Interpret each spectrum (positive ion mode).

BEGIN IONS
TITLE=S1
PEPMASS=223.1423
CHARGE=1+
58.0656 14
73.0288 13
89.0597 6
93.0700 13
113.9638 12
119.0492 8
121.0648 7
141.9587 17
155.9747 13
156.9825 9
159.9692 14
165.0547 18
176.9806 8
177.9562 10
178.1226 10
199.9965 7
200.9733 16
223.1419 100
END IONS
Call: Small ions: 93.0700 C7H9+, 89.0597 C4H9O2+, 73.0288 C3H5O2+, 58.0656 C3H8N+. Often a marker: 89.0597 (polyethylene glycol unit); isomers are possible. Elutes at 111 s.

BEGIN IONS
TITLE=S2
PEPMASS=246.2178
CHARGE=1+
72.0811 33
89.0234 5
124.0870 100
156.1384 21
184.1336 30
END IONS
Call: Small ions: 72.0811 C4H10N+. Candidate ion formulas, none certain: C12H28N3O2+, score 0.39. Elutes at 112 s.

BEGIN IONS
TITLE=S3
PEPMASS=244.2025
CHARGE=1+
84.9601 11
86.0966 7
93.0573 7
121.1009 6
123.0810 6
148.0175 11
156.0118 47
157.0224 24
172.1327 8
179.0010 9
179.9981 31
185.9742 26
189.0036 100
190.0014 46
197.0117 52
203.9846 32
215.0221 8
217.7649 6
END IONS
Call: Small ions: 121.1009 C9H13+, 86.0966 C5H12N+. Elutes at 127 s.

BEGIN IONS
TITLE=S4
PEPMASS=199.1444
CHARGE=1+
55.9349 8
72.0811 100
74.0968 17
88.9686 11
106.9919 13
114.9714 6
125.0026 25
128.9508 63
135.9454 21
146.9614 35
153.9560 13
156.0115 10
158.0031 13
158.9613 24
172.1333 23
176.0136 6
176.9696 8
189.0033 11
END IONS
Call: Best ion formula, uncertain: C10H19N2O2+. Much of the strong signal is not assigned to this ion. Elutes at 127 s.

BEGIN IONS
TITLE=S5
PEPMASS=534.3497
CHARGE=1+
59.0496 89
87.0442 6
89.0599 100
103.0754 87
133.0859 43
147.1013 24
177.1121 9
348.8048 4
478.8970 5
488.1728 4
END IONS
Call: Likely COCCOCCOCCOCCOCCOCCOCCOCCOCCOCCOCCO (C23H48O12, [M+NH4]+). Likely class: Organooxygen compounds. Estimated probability 0.72. Elutes at 131 s.
Ranked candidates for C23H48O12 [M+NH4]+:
- COCCOCCOCCOCCOCCOCCOCCOCCOCCOCCOCCO (72%)
- none of these (28%)
Peaks:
- 177.1121: C8H17O4+
- 147.1013: C7H15O3+ (piece *CCOCCOCCOC)
- 133.0859: C6H13O3+
- 103.0754: C5H11O2+ (piece *CCOCCOC)
- 89.0599: C4H9O2+
- 87.0442: C4H7O2+
- 59.0496: C3H7O+

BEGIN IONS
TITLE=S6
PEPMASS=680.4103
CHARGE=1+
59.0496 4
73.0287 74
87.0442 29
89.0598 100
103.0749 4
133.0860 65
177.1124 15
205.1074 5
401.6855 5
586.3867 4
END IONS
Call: Small ions: 89.0598 C4H9O2+, 87.0442 C4H7O2+, 73.0287 C3H5O2+. Often a marker: 89.0598 (polyethylene glycol unit); isomers are possible. Candidate ion formulas, none certain: C33H63NO11P+, score 0.11. Elutes at 141 s.

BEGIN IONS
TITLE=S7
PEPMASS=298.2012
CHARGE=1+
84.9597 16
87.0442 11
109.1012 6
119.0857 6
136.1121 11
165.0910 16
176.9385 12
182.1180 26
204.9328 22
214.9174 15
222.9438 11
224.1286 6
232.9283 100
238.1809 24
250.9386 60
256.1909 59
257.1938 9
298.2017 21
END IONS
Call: Best ion formula, uncertain: C16H28NO4+. Much of the strong signal is not assigned to this ion. Elutes at 197 s.

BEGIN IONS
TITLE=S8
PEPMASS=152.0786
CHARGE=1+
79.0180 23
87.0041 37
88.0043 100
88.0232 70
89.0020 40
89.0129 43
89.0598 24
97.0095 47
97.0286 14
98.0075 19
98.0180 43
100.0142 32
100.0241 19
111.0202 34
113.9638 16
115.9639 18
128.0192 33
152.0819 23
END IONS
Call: Unknown. Elutes at 205 s.

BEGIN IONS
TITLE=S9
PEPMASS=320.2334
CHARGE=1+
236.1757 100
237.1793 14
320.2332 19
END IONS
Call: Candidate ion formulas, none certain: C18H30N3O2+, score 0.41. Elutes at 217 s.

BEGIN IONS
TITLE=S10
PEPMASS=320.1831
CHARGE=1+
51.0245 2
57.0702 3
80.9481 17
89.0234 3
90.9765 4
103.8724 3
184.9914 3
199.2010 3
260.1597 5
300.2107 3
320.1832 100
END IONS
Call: Best ion formula, uncertain: C16H27NNaO4+. This scan alone may not settle the call. Elutes at 233 s.

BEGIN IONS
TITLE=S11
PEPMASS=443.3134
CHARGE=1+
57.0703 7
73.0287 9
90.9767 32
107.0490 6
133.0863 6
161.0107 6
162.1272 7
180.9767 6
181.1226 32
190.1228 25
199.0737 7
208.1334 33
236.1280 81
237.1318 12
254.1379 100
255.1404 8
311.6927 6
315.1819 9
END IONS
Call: Small ions: 162.1272 C11H16N+, 133.0863 C6H13O3+, 73.0287 C3H5O2+, 57.0703 C4H9+. Elutes at 255 s.

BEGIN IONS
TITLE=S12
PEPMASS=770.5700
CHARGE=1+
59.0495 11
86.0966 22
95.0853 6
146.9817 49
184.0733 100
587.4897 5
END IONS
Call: Small ions: 95.0853 C7H11+, 86.0966 C5H12N+, 59.0495 C3H7O+. Elutes at 316 s.

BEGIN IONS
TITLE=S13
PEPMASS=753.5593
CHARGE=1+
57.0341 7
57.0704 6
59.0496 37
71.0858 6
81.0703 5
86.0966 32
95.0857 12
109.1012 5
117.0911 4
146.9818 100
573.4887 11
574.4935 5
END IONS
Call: Small ions: 109.1012 C8H13+, 95.0857 C7H11+, 86.0966 C5H12N+, 71.0858 C5H11+, 59.0496 C3H7O+, 57.0704 C4H9+, 57.0341 C3H5O+. Elutes at 323 s.

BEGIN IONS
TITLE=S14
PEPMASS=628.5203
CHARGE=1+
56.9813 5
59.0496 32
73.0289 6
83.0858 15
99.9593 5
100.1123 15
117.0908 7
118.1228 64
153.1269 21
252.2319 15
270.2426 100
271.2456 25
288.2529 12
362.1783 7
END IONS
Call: Small ions: 118.1228 C6H16NO+, 100.1123 C6H14N+, 83.0858 C6H11+, 73.0289 C3H5O2+, 59.0496 C3H7O+. Elutes at 340 s.

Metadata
Instrument: Q Exactive
Method: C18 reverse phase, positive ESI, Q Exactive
Run type: blank
Tags: SEED, untargeted metabolomics, fecal
Accession: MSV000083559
